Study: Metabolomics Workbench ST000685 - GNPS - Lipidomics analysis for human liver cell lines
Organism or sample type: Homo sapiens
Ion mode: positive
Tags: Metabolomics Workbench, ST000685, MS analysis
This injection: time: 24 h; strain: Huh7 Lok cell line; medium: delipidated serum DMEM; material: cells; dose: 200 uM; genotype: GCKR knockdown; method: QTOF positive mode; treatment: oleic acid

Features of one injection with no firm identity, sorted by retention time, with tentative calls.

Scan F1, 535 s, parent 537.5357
537.536; 100 <precursor>
282.280; 84 <C18H36NO+>
281.295; 40 <C18H37N2+>
299.306; 40 <C18H39N2O+>
519.525; 2
Annotation?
[M+H]+ of C34H68N2O2; a weak lead is N-[2-(hexadecanoylamino)ethyl]hexadecanamide, CCCCCCCCCCCCCCCC(=O)NCCNC(=O)CCCCCCCCCCCCCCC or something close to it. (p = 0.51).
Structure candidates for C34H68N2O2 [M+H]+, most likely first: N-[2-(hexadecanoylamino)ethyl]hexadecanamide, CCCCCCCCCCCCCCCC(=O)NCCNC(=O)CCCCCCCCCCCCCCC (42%); 2-hexyl-N-[2-(2-hexyldecanoylamino)ethyl]decanamide, CCCCCCCCC(CCCCCC)C(=O)NCCNC(=O)C(CCCCCC)CCCCCCCC (4%); other (54%)

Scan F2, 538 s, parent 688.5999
688.599; 100 <precursor>
587.549; 20 <C38H76KO+ (C4H7NO2 lost)>
628.598; 3
354.408; 3 <C24H52N+>
264.266; 2
282.276; 1
What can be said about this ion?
Tentatively the lipid Cer 42:1;O2 (C42H83NO3, [M+K]+). Another ion of the same compound would help confirm this. (p = 0.53)

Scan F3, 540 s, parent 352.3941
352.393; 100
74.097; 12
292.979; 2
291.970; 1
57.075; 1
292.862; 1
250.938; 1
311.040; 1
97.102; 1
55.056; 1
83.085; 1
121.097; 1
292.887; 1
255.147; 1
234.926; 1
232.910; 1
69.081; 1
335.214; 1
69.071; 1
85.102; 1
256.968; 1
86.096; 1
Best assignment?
Small ions: 97.102 C7H13+, 83.085 C6H11+, 74.097 C4H12N+. Ranked ion formulas (unconfirmed): C24H50N+ (score 0.09, explains 25%).

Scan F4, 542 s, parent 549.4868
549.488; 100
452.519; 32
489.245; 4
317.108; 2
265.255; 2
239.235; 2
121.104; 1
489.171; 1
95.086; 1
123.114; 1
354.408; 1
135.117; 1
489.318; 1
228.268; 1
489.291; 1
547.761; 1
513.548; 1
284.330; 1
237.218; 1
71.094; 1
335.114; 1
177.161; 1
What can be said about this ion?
Ion formula probably C35H65O4+.

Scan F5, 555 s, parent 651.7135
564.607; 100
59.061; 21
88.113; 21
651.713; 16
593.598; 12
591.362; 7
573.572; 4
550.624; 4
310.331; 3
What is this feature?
Small ions: 88.113 C5H14N+, 59.061 C2H7N2+. Ranked ion formulas (unconfirmed): C43H91N2O+ (score 0.44, explains 68%).

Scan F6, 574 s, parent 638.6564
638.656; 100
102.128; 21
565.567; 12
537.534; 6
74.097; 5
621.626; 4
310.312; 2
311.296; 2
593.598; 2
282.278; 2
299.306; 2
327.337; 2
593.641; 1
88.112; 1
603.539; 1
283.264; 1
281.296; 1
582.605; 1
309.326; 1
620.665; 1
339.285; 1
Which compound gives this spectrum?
Neutral losses: NH3 to 621.626. Small ions: 102.128 C6H16N+, 88.112 C5H14N+, 74.097 C4H12N+. Ranked ion formulas (unconfirmed): C40H84N3O2+ (score 0.16, explains 90%).

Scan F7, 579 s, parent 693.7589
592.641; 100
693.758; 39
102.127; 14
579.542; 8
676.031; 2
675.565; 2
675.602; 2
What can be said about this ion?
Likely inorganic or metal-containing ion. (p = 0.80)

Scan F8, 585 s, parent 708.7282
708.725; 100 <precursor>
690.713; 48 <C46H92NO2+ (H2O lost)>
88.113; 4 <C5H14N+>
672.700; 3 <C46H90NO+ (2 H2O lost)>
648.559; 3
340.357; 3 <C22H46NO+>
621.632; 2
312.328; 2 <C20H42NO+>
607.654; 2
368.387; 2
648.753; 2
284.294; 1
322.346; 1
649.552; 1
648.544; 1
463.389; 1
691.601; 1
What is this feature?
Tentatively the lipid Cer 46:0;O2 (C46H93NO3, [M+H]+). (p = 0.67)

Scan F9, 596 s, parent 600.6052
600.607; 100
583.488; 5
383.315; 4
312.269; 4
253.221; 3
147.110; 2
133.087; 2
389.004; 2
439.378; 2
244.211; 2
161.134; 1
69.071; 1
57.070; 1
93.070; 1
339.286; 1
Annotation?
Small ions: 93.070 C7H9+, 69.071 C5H9+, 57.070 C4H9+.

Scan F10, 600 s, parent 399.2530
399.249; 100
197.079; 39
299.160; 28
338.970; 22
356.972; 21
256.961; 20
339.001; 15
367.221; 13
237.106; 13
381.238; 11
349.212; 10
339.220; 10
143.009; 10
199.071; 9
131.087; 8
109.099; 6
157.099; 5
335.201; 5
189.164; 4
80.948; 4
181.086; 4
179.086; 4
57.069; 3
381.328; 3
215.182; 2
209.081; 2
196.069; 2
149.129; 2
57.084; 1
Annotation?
Composition C25H35O4+; not identified further. This scan alone may not settle the call.

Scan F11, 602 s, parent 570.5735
534.596; 100 <C37H76N+ (HCl lost)>
570.574; 87 <precursor>
371.230; 2
What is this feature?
Ion formula probably C37H77ClN+. (p = 0.55)

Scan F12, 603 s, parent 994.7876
994.788; 100 <precursor>
649.518; 21
977.756; 5 <C63H102NaO6+ (NH3 lost)>
934.604; 3
311.231; 2
695.508; 2
724.364; 1
169.104; 1
647.500; 1
849.716; 1
133.100; 1
695.543; 1
673.502; 1
131.091; 1
157.102; 1
Identity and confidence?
Ion formula probably C63H105NNaO6+. Another ion of the same compound would help confirm this. (p = 0.70)

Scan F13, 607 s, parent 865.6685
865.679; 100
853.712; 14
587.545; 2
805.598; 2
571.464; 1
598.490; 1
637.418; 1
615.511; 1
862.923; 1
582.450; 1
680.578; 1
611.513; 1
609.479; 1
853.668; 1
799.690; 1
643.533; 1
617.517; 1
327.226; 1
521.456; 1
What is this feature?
Ion formula probably C53H94KO6+. Another ion of the same compound would help confirm this.

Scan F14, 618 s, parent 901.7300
602.520; 100
884.775; 72
604.536; 67
601.513; 67 <C37H70NaO4+>
603.530; 45
597.863; 37
577.508; 33
578.511; 24
576.503; 19
613.891; 17
605.541; 15
606.543; 14
600.505; 14
630.546; 12
629.543; 12 <C39H74NaO4+>
575.497; 10 <C35H68NaO4+>
628.534; 7
596.854; 7
866.764; 7
340.293; 6
339.288; 6
599.506; 5 <C39H67O4+>
898.871; 5
263.234; 4 <C16H32NaO+>
627.528; 4
632.562; 4
Best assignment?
Ion formula probably C57H98NaO6+.

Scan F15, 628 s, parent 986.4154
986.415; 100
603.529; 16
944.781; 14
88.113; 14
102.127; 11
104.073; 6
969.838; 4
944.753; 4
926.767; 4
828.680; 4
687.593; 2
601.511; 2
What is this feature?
Small ions: 102.127 C6H16N+, 88.113 C5H14N+.

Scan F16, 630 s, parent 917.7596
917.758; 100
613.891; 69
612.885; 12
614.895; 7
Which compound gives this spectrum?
Composition C58H102NaO6+; not identified further. Another ion of the same compound would help confirm this.
